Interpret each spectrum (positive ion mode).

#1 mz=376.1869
strong (>30%): 233.1283 [C13H17N2O2+] 261.1236 [C14H17N2O3+]
medium (5-30%): 116.0703 [C5H10NO2+] 136.0756 [C8H10NO+] 279.1350 376.1863 [precursor] 234.1319 262.1283
weak (<5%): 312.1897 280.1408
[M+H]+ of C19H25N3O5; probably Pro-Tyr-Pro, O=C(NC(Cc1ccc(O)cc1)C(=O)N1CCCC1C(=O)O)C1CCCN1 or a near isomer. Elutes at 1.0 min.
Possible structures for C19H25N3O5 [M+H]+ (probability): Pro-Tyr-Pro, O=C(NC(Cc1ccc(O)cc1)C(=O)N1CCCC1C(=O)O)C1CCCN1 74%; not listed 26%

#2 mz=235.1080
strong (>30%): 120.0804 [C8H10N+] 235.1088 [precursor] 207.1143
medium (5-30%): 162.0909 [C10H12NO+ (loss of C2H3NO2)] 110.0700 84.0783 189.1030 [C11H13N2O+ (loss of CH2O2)] 91.0535 [C7H7+] 208.1181
weak (<5%): 113.0342 [C4H5N2O2+]
[M+H]+ of C12H14N2O3; probably CYCLO(-PHE-SER), O=C1NC(Cc2ccccc2)C(=O)NC1CO or a near isomer. Likely class: Carboxylic acids and derivatives. Elutes at 1.0 min.
Possible structures for C12H14N2O3 [M+H]+ (probability): CYCLO(-PHE-SER), O=C1NC(Cc2ccccc2)C(=O)NC1CO 71%; not listed 29%

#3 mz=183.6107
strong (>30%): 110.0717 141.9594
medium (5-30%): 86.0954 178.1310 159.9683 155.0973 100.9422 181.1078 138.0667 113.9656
Formula: undetermined. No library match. Elutes at 1.0 min.

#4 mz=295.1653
strong (>30%): 86.0959 [C5H12N+]
medium (5-30%): 116.0700 [C5H10NO2+] 182.0810 [C9H12NO3+] 164.0928 [C9H12N2O+•] 165.0999 136.0753 [C8H10NO+] 136.0604 [C4H10NO4+] 110.0721 219.1581 178.0880
[M+H]+ of C15H22N2O4; probably H-Leu-Tyr-OH, CC(C)CC(N)C(=O)NC(Cc1ccc(O)cc1)C(=O)O or a near isomer. Elutes at 1.1 min.
Possible structures for C15H22N2O4 [M+H]+ (probability): H-Leu-Tyr-OH, CC(C)CC(N)C(=O)NC(Cc1ccc(O)cc1)C(=O)O 32%; Ile-Tyr, CCC(C)C(N)C(=O)NC(Cc1ccc(O)cc1)C(=O)O 25%; not listed 43%

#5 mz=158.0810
strong (>30%): 84.0444 [C4H6NO+ (loss of C3H6O2)] 158.0796 [precursor]
medium (5-30%): 130.0883 130.0665 106.9887 118.0545 140.0538 139.0752
weak (<5%): 130.0389 135.9441
Ion C7H12NO3+, likely [M+H]+ of C7H11NO3; structure open. Elutes at 1.1 min.
Possible structures for C7H11NO3 [M+H]+ (probability): ethyl (2R)-5-hydroxy-3,4-dihydro-2H-pyrrole-2-carboxylate, CCOC(=O)C1CCC(=O)N1 39%; not listed 61%

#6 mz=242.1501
strong (>30%): 225.1234 [C11H17N2O3+ (loss of NH3)] 197.1287 [C10H17N2O2+ (loss of CH3NO)] 86.0962 [C5H12N+]
medium (5-30%): 84.0428 242.1472 [precursor] 198.1312 129.1030 [C6H13N2O+] 226.1240 87.0986
weak (<5%): 129.0640
[M+H]+ of C11H19N3O3; a weak lead is CC(C)CC1NC(=O)C(CCC(N)=O)NC1=O or something close to it. Likely class: Carboxylic acids and derivatives. Elutes at 1.1 min.
Possible structures for C11H19N3O3 [M+H]+ (probability): CC(C)CC1NC(=O)C(CCC(N)=O)NC1=O 61%; 3-(5-butan-2-yl-3,6-dioxopiperazin-2-yl)propanamide, CCC(C)C1NC(=O)C(CCC(N)=O)NC1=O (in silico) 3%; not listed 36%

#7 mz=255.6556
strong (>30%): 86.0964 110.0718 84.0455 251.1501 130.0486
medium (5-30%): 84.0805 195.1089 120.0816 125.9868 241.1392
Formula: undetermined. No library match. Elutes at 1.1 min.

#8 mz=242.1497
strong (>30%): 225.1232 [C11H17N2O3+ (loss of NH3)] 197.1278 [C10H17N2O2+ (loss of CH3NO)] 86.0956 [C5H12N+]
medium (5-30%): 226.1272 84.0436 [C4H6NO+] 120.0803 [C8H10N+] 242.1500 [precursor]
weak (<5%): 129.0632 198.1341 227.1251
[M+H]+ of C11H19N3O3; a weak lead is CC(C)CC1NC(=O)C(CCC(N)=O)NC1=O or something close to it. Likely class: Carboxylic acids and derivatives. Elutes at 1.1 min.
Possible structures for C11H19N3O3 [M+H]+ (probability): CC(C)CC1NC(=O)C(CCC(N)=O)NC1=O 61%; 3-(5-butan-2-yl-3,6-dioxopiperazin-2-yl)propanamide, CCC(C)C1NC(=O)C(CCC(N)=O)NC1=O (in silico) 3%; not listed 36%

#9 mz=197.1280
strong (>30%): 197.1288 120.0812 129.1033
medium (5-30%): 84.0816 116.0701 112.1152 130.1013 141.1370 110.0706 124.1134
Ion formula C10H17N2O2+; adduct and structure open. A better scan would help confirm this. Elutes at 1.1 min.

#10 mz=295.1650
strong (>30%): 86.0955 [C5H12N+] 136.0751 [C8H10NO+]
medium (5-30%): 182.0822 [C12H10N2+•] 120.0777 295.1677 165.0535 [C9H9O3+] 110.0700 116.0697 [C5H10NO2+] 230.1132 84.0811 [C5H10N+]
[M+H]+ of C15H22N2O4; probably H-Leu-Tyr-OH, CC(C)CC(N)C(=O)NC(Cc1ccc(O)cc1)C(=O)O or a near isomer. Likely class: Carboxylic acids and derivatives. Elutes at 1.1 min.
Possible structures for C15H22N2O4 [M+H]+ (probability): H-Leu-Tyr-OH, CC(C)CC(N)C(=O)NC(Cc1ccc(O)cc1)C(=O)O 7%; Ile-Tyr, CCC(C)C(N)C(=O)NC(Cc1ccc(O)cc1)C(=O)O 4%; not listed 89%

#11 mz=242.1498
strong (>30%): 225.1231 [C11H17N2O3+ (loss of NH3)] 197.1289 [C10H17N2O2+ (loss of CH3NO)] 86.0955 [C5H12N+]
medium (5-30%): 226.1282 84.0440 [C4H6NO+] 198.1282
weak (<5%): 147.0725 147.1106 169.1329 133.0813
[M+H]+ of C11H19N3O3; a weak lead is CC(C)CC1NC(=O)C(CCC(N)=O)NC1=O or something close to it. Likely class: Carboxylic acids and derivatives. Elutes at 1.1 min.
Possible structures for C11H19N3O3 [M+H]+ (probability): CC(C)CC1NC(=O)C(CCC(N)=O)NC1=O 60%; 3-(5-butan-2-yl-3,6-dioxopiperazin-2-yl)propanamide, CCC(C)C1NC(=O)C(CCC(N)=O)NC1=O (in silico) 3%; not listed 37%

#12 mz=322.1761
strong (>30%): 120.0803 [C8H10N+] 223.1072 [C11H15N2O3+ (loss of C5H9NO)] 219.1490 [C13H19N2O+]
medium (5-30%): 247.1453 [C14H19N2O2+ (loss of C2H5NO2)] 220.1473 121.0787
weak (<5%): 143.1208 224.1100 129.0978 219.1111
[M+H]+ of C16H23N3O4; probably Val-Phe-Gly, CC(C)C(N)C(=O)NC(Cc1ccccc1)C(=O)NCC(=O)O or a near isomer. Likely class: Polypeptides. Elutes at 1.1 min.
Possible structures for C16H23N3O4 [M+H]+ (probability): Val-Phe-Gly, CC(C)C(N)C(=O)NC(Cc1ccccc1)C(=O)NCC(=O)O 77%; not listed 23%

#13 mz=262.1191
strong (>30%): 245.0921 [C13H13N2O3+ (loss of NH3)] 203.0812 [C11H11N2O2+ (loss of C2H5NO)] 91.0540 [C7H7+] 188.0701 [C11H10NO2+ (loss of C2H6N2O)]
medium (5-30%): 175.0893 130.0654 [C9H8N+] 129.1024 120.0818 157.1329 147.0828
Ion C13H16N3O3+, likely [M+H]+ of C13H15N3O3; structure open. Elutes at 1.1 min.
Possible structures for C13H15N3O3 [M+H]+ (probability): 2-[(2S,5S)-5-benzyl-3,6-dioxopiperazin-2-yl]acetamide, NC(=O)CC1NC(=O)C(Cc2ccccc2)NC1=O (in silico) 21%; not listed 79%

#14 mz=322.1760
strong (>30%): 120.0803 [C8H10N+] 223.1072 [C11H15N2O3+ (loss of C5H9NO)] 219.1498 [C13H19N2O+]
medium (5-30%): 247.1435 [C14H19N2O2+ (loss of C2H5NO2)] 121.0843 220.1499 224.1121
weak (<5%): 110.0728 86.0949 322.1772 [precursor]
[M+H]+ of C16H23N3O4; probably Val-Phe-Gly, CC(C)C(N)C(=O)NC(Cc1ccccc1)C(=O)NCC(=O)O or a near isomer. Elutes at 1.1 min.
Possible structures for C16H23N3O4 [M+H]+ (probability): Val-Phe-Gly, CC(C)C(N)C(=O)NC(Cc1ccccc1)C(=O)NCC(=O)O 77%; not listed 23%

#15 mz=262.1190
strong (>30%): 245.0913 [C13H13N2O3+ (loss of NH3)] 91.0538 [C7H7+] 175.0854 [C10H11N2O+ (loss of C3H5NO2)] 203.0789
medium (5-30%): 246.0957 188.0702 [C11H10NO2+ (loss of C2H6N2O)] 130.0617 [C4H8N3O2+] 129.1010 86.0936 84.0819
[M+H]+ of C13H15N3O3; a weak lead is Glycyl-tryptophan, NCC(=O)NC(Cc1c[nH]c2ccccc12)C(=O)O or something close to it. Likely class: Carboxylic acids and derivatives. A better scan would help confirm this. Elutes at 1.1 min.
Possible structures for C13H15N3O3 [M+H]+ (probability): Glycyl-tryptophan, NCC(=O)NC(Cc1c[nH]c2ccccc12)C(=O)O 67%; not listed 33%

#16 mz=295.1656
strong (>30%): 136.0754 [C8H10NO+]
medium (5-30%): 86.0957 [C5H12N+] 119.0486 [C8H7O+] 295.1617 [precursor] 132.0990 87.1030 129.1050 91.0568 137.0787 110.0701
[M+H]+ of C15H22N2O4; a weak lead is H-Tyr-Ile-OH, CCC(C)C(NC(=O)C(N)Cc1ccc(O)cc1)C(=O)O or something close to it. Likely class: Carboxylic acids and derivatives. Elutes at 1.1 min.
Possible structures for C15H22N2O4 [M+H]+ (probability): H-Tyr-Ile-OH, CCC(C)C(NC(=O)C(N)Cc1ccc(O)cc1)C(=O)O 14%; H-Tyr-Leu-OH, CC(C)CC(NC(=O)C(N)Cc1ccc(O)cc1)C(=O)O 5%; CCCCC(NC(=O)C(N)Cc1ccc(O)cc1)C(=O)O 3%; not listed 78%

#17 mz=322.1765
strong (>30%): 120.0804 [C8H10N+] 219.1487 [C13H19N2O+] 223.1075 [C11H15N2O3+ (loss of C5H9NO)]
medium (5-30%): 247.1447 [C14H19N2O2+ (loss of C2H5NO2)] 220.1517 121.0837
weak (<5%): 224.1105 84.0799 120.0579 231.1246
[M+H]+ of C16H23N3O4; probably Val-Phe-Gly, CC(C)C(N)C(=O)NC(Cc1ccccc1)C(=O)NCC(=O)O or a near isomer. Elutes at 1.1 min.
Possible structures for C16H23N3O4 [M+H]+ (probability): Val-Phe-Gly, CC(C)C(N)C(=O)NC(Cc1ccccc1)C(=O)NCC(=O)O 78%; not listed 22%

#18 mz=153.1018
strong (>30%): 153.1011 [precursor] 135.0902 [C8H11N2+ (loss of H2O)]
medium (5-30%): 123.0908 [C7H11N2+ (loss of CH2O)] 122.0867 124.0903 110.0781
weak (<5%): 107.0412 136.0994 110.9758 95.0624
Ion C8H13N2O+, likely [M+H]+ of C8H12N2O; structure open. Likely class: Diazines. A better scan would help confirm this. Elutes at 1.1 min.
Possible structures for C8H12N2O [M+H]+ (probability): 2-(3,6-dimethylpyrazin-2-yl)ethanol, Cc1cnc(C)c(CCO)n1 18%; Cc1cnc(CCO)c(C)n1 (in silico) 5%; 2-(5,6-dimethylpyrazin-2-yl)ethanol, Cc1ncc(CCO)nc1C 3%; not listed 74%

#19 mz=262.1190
strong (>30%): 245.0929 [C13H13N2O3+ (loss of NH3)] 188.0707 [C11H10NO2+ (loss of C2H6N2O)] 203.0788
medium (5-30%): 120.0832 86.0962 [C5H12N+] 91.0537 [C7H7+] 84.0798 [C5H10N+] 175.0853 [C10H11N2O+ (loss of C3H5NO2)] 246.1001 [C13H14N2O3+•] 130.0516 [C8H6N2+•]
[M+H]+ of C13H15N3O3; a weak lead is Glycyl-tryptophan, NCC(=O)NC(Cc1c[nH]c2ccccc12)C(=O)O or something close to it. Elutes at 1.2 min.
Possible structures for C13H15N3O3 [M+H]+ (probability): Glycyl-tryptophan, NCC(=O)NC(Cc1c[nH]c2ccccc12)C(=O)O 37%; not listed 63%

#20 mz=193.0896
strong (>30%): 101.0595 [C5H9O2+ (loss of C3H8OS)] 175.0799
medium (5-30%): 85.0640 [C5H9O+] 120.0873 150.9971 168.9959 169.0522 176.0793 121.9883 86.0957
Best ion formula, uncertain: C8H17O3S+. Elutes at 1.2 min.

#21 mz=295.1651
strong (>30%): 136.0753 [C8H10NO+]
medium (5-30%): 86.0967 [C5H12N+] 137.0770 91.0535 [C7H7+] 295.1662 [precursor] 110.0695 132.1017 [C6H14NO2+] 119.0504 120.0793 [C8H10N+]
weak (<5%): 249.1610
Ion C15H23N2O4+, likely [M+H]+ of C15H22N2O4; structure open. Likely class: Carboxylic acids and derivatives. Elutes at 1.2 min.
Possible structures for C15H22N2O4 [M+H]+ (probability): H-Tyr-Ile-OH, CCC(C)C(NC(=O)C(N)Cc1ccc(O)cc1)C(=O)O 23%; H-Tyr-Leu-OH, CC(C)CC(NC(=O)C(N)Cc1ccc(O)cc1)C(=O)O 12%; not listed 65%

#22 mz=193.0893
strong (>30%): 101.0597 [C5H9O2+ (loss of C3H8OS)]
medium (5-30%): 175.0794 [C8H15O2S+ (loss of H2O)] 193.0898 [precursor] 83.0483 [C5H7O+]
weak (<5%): 105.0364 [C4H9OS+ (loss of C4H8O2)] 102.0627 85.0635 176.0828
Best ion formula, uncertain: C8H17O3S+. Elutes at 1.2 min.
Possible structures for C8H16O3S [M+H]+ (probability): 5-(3-hydroxypropylsulfanyl)pentanoic acid, O=C(O)CCCCSCCCO 15%; not listed 85%

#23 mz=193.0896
strong (>30%): 101.0595 [C5H9O2+ (loss of C3H8OS)]
medium (5-30%): 175.0785 [C8H15O2S+ (loss of H2O)] 193.0902 [precursor] 83.0485 [C5H7O+] 102.0627
weak (<5%): 105.0368 [C4H9OS+ (loss of C4H8O2)] 176.0822
Best ion formula, uncertain: C8H17O3S+. Elutes at 1.2 min.
Possible structures for C8H16O3S [M+H]+ (probability): 5-(3-hydroxypropylsulfanyl)pentanoic acid, O=C(O)CCCCSCCCO 15%; not listed 85%

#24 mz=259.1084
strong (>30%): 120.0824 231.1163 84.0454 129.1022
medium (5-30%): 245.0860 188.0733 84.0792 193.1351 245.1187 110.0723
Ion formula C14H15N2O3+; adduct and structure open. A better scan would help confirm this. Elutes at 1.2 min.

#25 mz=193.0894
strong (>30%): 101.0597 [C5H9O2+ (loss of C3H8OS)]
medium (5-30%): 175.0793 [C8H15O2S+ (loss of H2O)] 193.0888 [precursor] 83.0494 [C5H7O+] 102.0629
weak (<5%): 105.0348 176.0815
Best ion formula, uncertain: C8H17O3S+. Elutes at 1.2 min.
Possible structures for C8H16O3S [M+H]+ (probability): 5-(3-hydroxypropylsulfanyl)pentanoic acid, O=C(O)CCCCSCCCO 15%; not listed 85%

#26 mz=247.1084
strong (>30%): 156.0813 [C11H10N+ (loss of C2H5NO3)] 230.0804 [C13H12NO3+ (loss of NH3)] 120.0795 [C8H10N+] 174.0918 [C11H12NO+ (loss of C2H3NO2)]
medium (5-30%): 157.0838 144.0829 129.0692 [C10H9+] 247.1117 229.0954 [C13H13N2O2+ (loss of H2O)] 103.0542 [C8H7+]
Ion C13H15N2O3+, likely [M+H]+ of C13H14N2O3; structure open. Elutes at 1.2 min.

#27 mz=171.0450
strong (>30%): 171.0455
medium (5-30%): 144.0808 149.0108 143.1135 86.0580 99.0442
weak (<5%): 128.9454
Ion formula C6H12NaO2S+; adduct and structure open. Another ion of the same compound would help confirm this. Elutes at 1.2 min.

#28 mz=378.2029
strong (>30%): 136.0750 [C8H10NO+] 116.0702 [C5H10NO2+] 235.1446 [C13H19N2O2+] 263.1393 [C14H19N2O3+]
medium (5-30%): 279.1339 [C14H19N2O4+ (loss of C5H9NO)] 91.0542 [C7H7+]
weak (<5%): 236.1517 376.1949 261.1241 118.0629
[M+H]+ of C19H27N3O5; a weak lead is Tyr-Val-Pro, CC(C)C(NC(=O)C(N)Cc1ccc(O)cc1)C(=O)N1CCCC1C(=O)O or something close to it. Elutes at 1.3 min.
Possible structures for C19H27N3O5 [M+H]+ (probability): Tyr-Val-Pro, CC(C)C(NC(=O)C(N)Cc1ccc(O)cc1)C(=O)N1CCCC1C(=O)O 69%; Val-Tyr-Pro, CC(C)C(N)C(=O)NC(Cc1ccc(O)cc1)C(=O)N1CCCC1C(=O)O 12%; not listed 19%

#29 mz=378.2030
strong (>30%): 235.1446 [C13H19N2O2+] 136.0754 [C8H10NO+] 116.0704 [C5H10NO2+] 263.1390 [C14H19N2O3+]
medium (5-30%): 279.1339 [C14H19N2O4+ (loss of C5H9NO)] 236.1484 137.0798
weak (<5%): 117.0726 264.1432 205.0214
[M+H]+ of C19H27N3O5; a weak lead is Tyr-Val-Pro, CC(C)C(NC(=O)C(N)Cc1ccc(O)cc1)C(=O)N1CCCC1C(=O)O or something close to it. Likely class: Carboxylic acids and derivatives. Elutes at 1.3 min.
Possible structures for C19H27N3O5 [M+H]+ (probability): Tyr-Val-Pro, CC(C)C(NC(=O)C(N)Cc1ccc(O)cc1)C(=O)N1CCCC1C(=O)O 70%; Val-Tyr-Pro, CC(C)C(N)C(=O)NC(Cc1ccc(O)cc1)C(=O)N1CCCC1C(=O)O 12%; not listed 18%

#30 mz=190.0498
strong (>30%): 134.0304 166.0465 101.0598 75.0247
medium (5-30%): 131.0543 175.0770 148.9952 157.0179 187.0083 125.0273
Best ion formula, uncertain: C10H8NO3+. A better scan would help confirm this. Some main peaks are unassigned, so the spectrum may be mixed. Elutes at 1.3 min.

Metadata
Study organism: Homo sapiens
Mass spectrometer: maXis
Study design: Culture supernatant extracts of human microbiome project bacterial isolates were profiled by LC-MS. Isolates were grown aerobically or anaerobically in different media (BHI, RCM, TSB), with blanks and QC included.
Extract: SPE, 100% methanol elution
Material: culture supernatant
Setting: anaerobic
Medium: tryptic soy broth
Method: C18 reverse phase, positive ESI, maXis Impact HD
Dataset: HMP cultures full set
Keywords: bacteria, cultures, gut
MassIVE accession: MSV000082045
